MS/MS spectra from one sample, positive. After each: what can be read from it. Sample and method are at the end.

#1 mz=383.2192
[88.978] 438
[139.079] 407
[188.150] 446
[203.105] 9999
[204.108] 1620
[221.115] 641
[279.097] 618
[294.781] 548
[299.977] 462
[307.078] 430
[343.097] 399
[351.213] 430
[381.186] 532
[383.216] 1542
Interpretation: Ion formula probably C22H32NaO4+. Estimated probability 0.57. Elutes at 191 s.

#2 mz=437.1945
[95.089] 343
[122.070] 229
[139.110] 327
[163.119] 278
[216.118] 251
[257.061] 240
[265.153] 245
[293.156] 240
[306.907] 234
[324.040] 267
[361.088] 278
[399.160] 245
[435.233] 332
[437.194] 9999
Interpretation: Ion formula probably C24H30NaO6+. This ion alone may not settle the call. Elutes at 223 s.

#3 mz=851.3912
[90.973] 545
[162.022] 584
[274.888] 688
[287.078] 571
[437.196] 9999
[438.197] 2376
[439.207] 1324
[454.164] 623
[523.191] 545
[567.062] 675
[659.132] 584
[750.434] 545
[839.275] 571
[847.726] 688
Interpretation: Ion formula probably C48H60NaO12+. This scan alone may not settle the call. Estimated probability 0.75. Elutes at 224 s.
Assigned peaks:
287.078: C12H15O8+
Chance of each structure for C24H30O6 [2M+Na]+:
0.30 Eplerenone, COC(=O)C1CC2=CC(=O)CCC2(C)C23OC2CC2(C)C(CCC24CCC(=O)O4)C13
0.70 none of these

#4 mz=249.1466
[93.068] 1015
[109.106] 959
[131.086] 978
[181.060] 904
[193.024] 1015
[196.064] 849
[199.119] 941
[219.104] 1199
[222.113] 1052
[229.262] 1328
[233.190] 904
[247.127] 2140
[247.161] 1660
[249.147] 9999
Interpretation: Ion formula probably C15H21O3+. This scan alone may not settle the call. Elutes at 247 s.

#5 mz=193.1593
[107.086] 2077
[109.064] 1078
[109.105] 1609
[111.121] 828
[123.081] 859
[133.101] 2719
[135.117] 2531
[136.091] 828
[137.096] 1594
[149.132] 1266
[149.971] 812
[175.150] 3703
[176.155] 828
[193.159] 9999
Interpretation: Composition C13H21O+; not identified further. Elutes at 291 s.

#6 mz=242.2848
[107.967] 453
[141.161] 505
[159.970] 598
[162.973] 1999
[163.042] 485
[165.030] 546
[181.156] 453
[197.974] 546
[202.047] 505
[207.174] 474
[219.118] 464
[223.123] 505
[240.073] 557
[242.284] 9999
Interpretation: Ion formula probably C16H36N+. Elutes at 309 s.

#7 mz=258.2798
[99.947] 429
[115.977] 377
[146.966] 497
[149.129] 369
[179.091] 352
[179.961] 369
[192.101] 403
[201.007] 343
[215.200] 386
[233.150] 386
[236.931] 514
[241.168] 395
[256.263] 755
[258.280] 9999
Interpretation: Ion formula probably C16H36NO+. This scan alone may not settle the call. Elutes at 330 s.

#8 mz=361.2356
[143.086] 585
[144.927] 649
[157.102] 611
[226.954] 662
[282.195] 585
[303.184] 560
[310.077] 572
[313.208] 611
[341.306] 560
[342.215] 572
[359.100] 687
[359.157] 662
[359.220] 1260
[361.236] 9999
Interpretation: Ion formula probably C22H33O4+. This scan alone may not settle the call. Elutes at 351 s.

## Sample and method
Source: Cyanobacteria
Acquired on: maXis
Preparation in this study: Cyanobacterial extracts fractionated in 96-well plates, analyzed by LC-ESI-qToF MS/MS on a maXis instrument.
Sample metadata: method: LC-ESI-qToF MS/MS, maXis
Title: Cyanobacteria
